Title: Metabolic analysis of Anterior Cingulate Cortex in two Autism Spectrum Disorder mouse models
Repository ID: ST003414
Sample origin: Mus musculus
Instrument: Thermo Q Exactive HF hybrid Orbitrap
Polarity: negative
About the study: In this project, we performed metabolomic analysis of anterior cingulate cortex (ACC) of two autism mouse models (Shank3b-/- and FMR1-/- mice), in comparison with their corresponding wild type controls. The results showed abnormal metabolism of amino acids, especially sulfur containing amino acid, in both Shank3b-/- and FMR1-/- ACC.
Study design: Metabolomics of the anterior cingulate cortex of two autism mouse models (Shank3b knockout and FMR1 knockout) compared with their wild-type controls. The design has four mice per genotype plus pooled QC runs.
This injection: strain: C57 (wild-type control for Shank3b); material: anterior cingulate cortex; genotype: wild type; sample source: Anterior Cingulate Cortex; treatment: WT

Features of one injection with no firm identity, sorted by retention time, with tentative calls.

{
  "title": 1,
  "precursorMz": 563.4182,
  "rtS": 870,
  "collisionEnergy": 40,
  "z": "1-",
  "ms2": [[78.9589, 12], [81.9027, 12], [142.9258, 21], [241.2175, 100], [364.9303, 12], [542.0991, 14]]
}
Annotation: Ranked ion formulas (unconfirmed): C30H59O9- 0.40.

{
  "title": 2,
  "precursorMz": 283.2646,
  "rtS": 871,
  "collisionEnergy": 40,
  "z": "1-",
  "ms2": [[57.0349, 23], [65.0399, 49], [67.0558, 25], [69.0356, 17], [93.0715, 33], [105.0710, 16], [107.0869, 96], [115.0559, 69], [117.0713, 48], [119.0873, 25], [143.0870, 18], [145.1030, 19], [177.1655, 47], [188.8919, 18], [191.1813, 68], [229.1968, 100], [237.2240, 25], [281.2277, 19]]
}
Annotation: Composition C18H35O2-; not identified further. This scan alone may not settle the call. The spectrum may be mixed.

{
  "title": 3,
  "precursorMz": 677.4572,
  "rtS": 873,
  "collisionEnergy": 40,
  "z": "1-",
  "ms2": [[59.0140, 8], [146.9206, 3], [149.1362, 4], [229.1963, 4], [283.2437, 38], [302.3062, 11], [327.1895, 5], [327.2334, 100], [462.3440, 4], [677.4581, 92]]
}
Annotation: Tentatively the lipid PA O-36:6 (C39H67O7P, [M-H]-). (p = 0.56).
Peak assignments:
- 59.0140 C2H3O2-
- 229.1963 C17H25-
- 283.2437 C21H31-
- 327.2334 C22H31O2-
- 677.4581 C39H66O7P- precursor

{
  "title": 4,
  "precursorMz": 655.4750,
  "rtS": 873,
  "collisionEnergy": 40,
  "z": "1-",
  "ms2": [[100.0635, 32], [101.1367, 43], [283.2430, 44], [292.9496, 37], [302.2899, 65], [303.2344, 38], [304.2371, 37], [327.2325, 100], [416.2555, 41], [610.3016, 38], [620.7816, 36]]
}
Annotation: Ion formula probably C44H63O4-. This scan alone may not settle the call. Much of the strong signal is not assigned to this ion.

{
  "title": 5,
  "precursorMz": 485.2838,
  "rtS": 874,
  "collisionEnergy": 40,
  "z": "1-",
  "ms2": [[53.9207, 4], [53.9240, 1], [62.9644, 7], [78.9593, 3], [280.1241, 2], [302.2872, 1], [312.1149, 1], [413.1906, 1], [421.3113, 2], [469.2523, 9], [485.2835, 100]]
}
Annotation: Tentatively CC(C)(C)c1cc2c(c(C(C)(C)C)c1)OP(=O)(O)Oc1c(cc(C(C)(C)C)cc1C(C)(C)C)C2 (C29H43O4P, [M-H]-). (p = 0.65).
Peak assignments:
- 78.9593 O3P-
- 280.1241 C15H21O3P-•
- 413.1906 C24H30O4P- loss of C5H12
- 469.2523 C28H38O4P- loss of CH4
- 485.2835 C29H42O4P- precursor
Ranked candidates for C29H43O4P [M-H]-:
- CC(C)(C)c1cc2c(c(C(C)(C)C)c1)OP(=O)(O)Oc1c(cc(C(C)(C)C)cc1C(C)(C)C)C2 (65%)
- something else (35%)

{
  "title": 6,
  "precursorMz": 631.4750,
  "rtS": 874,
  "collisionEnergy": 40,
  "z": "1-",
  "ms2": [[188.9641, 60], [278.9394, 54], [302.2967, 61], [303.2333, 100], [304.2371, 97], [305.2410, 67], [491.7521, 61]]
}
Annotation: Ion formula probably C42H63O4-. This scan alone may not settle the call.

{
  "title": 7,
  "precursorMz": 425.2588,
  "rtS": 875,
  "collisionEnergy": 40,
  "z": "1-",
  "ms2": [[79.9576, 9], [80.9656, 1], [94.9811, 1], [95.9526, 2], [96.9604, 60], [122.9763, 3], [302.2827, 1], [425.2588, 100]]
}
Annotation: [M-H]- of C20H42O7S; a weak lead is 2-[2-(2-tetradecoxyethoxy)ethoxy]ethyl hydrogen sulfate, CCCCCCCCCCCCCCOCCOCCOCCOS(=O)(=O)O or something close to it. Likely class: Organic sulfuric acids and derivatives. (p = 0.51).
Peak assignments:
- 96.9604 HO4S-
- 122.9763 C2H3O4S-
- 425.2588 C20H41O7S- precursor
Ranked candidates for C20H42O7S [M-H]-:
- 2-[2-(2-tetradecoxyethoxy)ethoxy]ethyl hydrogen sulfate, CCCCCCCCCCCCCCOCCOCCOCCOS(=O)(=O)O (51%)
- something else (49%)

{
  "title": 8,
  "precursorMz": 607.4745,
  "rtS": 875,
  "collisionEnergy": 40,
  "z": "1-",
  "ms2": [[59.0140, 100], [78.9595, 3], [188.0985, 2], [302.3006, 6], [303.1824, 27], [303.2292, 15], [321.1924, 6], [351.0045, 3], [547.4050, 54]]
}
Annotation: Ion formula probably C40H63O4-. (p = 0.79).
Peak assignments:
- 59.0140 C2H3O2-
Ranked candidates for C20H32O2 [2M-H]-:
- 2-Ketoepimanool, C=CC(C)(O)CCC1C(=C)CCC2C(C)(C)CC(=O)CC12C (9%)
- CC1=CCCC(C)(O)C2C=C(C(C)C)CC(O2)C(C)=CCC1 (7%)
- C=C1COC2CC1CCC(C)=CCCC(C)=CCCC2(C)O (4%)
- something else (80%)

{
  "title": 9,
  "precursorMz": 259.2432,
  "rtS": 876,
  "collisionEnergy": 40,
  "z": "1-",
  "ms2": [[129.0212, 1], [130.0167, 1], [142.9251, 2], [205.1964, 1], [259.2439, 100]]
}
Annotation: Composition C19H31-; not identified further. Possibly formed in the source.

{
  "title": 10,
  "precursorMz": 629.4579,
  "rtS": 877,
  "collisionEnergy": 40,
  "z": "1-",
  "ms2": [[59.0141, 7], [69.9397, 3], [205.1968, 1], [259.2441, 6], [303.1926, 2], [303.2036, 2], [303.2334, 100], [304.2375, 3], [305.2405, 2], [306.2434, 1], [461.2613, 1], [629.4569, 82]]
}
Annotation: Ion formula probably C40H62NaO4-. This ion alone may not settle the call. (p = 0.77).
Peak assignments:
- 59.0141 C2H3O2-
- 259.2441 C19H31-
- 303.2334 C20H31O2-
- 629.4569 C40H62NaO4- precursor

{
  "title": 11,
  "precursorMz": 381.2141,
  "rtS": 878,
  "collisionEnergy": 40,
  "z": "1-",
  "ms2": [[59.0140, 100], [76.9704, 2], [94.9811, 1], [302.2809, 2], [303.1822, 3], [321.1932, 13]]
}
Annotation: Ion formula probably C17H33O9-. This scan alone may not settle the call. (p = 0.76).
Peak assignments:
- 59.0140 C2H3O2-
- 321.1932 C15H29O7- loss of C2H4O2

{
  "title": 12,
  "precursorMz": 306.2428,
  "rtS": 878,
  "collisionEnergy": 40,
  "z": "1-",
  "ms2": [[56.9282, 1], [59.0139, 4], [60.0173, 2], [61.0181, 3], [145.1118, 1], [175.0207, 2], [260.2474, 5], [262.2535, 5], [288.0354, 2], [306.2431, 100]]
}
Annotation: Mass differences fit CO2 to 262.2535.

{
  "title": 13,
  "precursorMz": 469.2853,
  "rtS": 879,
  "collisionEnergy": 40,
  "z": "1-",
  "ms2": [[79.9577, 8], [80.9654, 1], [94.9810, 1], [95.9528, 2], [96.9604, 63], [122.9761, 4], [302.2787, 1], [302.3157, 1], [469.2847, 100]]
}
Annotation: [M-H]- of C22H46O8S; a weak lead is CCCCCCCCCCCCCCOCCOCCOCCOCCOS(=O)(=O)O or something close to it. (p = 0.51).
Peak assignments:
- 96.9604 HO4S-
- 122.9761 C2H3O4S-
- 469.2847 C22H45O8S- precursor
Ranked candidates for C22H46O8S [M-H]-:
- CCCCCCCCCCCCCCOCCOCCOCCOCCOS(=O)(=O)O (51%)
- something else (49%)

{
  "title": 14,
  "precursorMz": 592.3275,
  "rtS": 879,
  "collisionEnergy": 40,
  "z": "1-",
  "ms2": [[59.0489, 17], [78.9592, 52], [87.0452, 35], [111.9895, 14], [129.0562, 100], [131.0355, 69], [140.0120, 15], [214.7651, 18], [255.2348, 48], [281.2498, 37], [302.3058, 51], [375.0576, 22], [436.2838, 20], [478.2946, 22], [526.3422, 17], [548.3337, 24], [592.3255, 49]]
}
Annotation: Ion formula probably C28H51NO10P-.
Peak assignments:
- 78.9592 O3P-
- 87.0452 C4H7O2-
- 129.0562 C6H9O3-
- 131.0355 C5H7O4-
- 140.0120 C2H7NO4P-
- 281.2498 C18H33O2-
- 436.2838 C21H43NO6P-
- 478.2946 C23H45NO7P-
- 592.3255 C28H51NO10P- precursor

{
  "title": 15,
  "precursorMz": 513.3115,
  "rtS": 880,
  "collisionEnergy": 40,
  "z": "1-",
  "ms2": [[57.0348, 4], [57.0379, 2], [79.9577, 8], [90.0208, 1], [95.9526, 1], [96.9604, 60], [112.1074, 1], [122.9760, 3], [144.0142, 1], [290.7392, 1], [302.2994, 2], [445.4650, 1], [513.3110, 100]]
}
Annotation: [M-H]- of C24H50O9S; a weak lead is CCCCCCCCCCCCCCOCCOCCOCCOCCOCCOS(=O)(=O)O or something close to it. Likely class: Organic sulfuric acids and derivatives. (p = 0.51).
Peak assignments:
- 57.0348 C3H5O-
- 96.9604 HO4S-
- 122.9760 C2H3O4S-
- 513.3110 C24H49O9S- precursor
Ranked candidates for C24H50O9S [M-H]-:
- CCCCCCCCCCCCCCOCCOCCOCCOCCOCCOS(=O)(=O)O (26%)
- CCCCCCCCCCCCOCC(C)OCC(C)OCCOCCOCCOS(=O)(=O)O (in silico) (4%)
- something else (70%)

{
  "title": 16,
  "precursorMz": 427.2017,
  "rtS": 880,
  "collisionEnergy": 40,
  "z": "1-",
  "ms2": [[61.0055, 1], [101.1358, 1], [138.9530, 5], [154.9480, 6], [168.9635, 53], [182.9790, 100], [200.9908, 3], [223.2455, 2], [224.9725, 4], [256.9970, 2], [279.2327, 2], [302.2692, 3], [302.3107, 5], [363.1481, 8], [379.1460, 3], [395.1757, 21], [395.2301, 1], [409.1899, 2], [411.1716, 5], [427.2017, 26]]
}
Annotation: Ranked ion formulas (unconfirmed): C18H35O9S- 0.21. Mass differences fit CH4O to 395.1757.
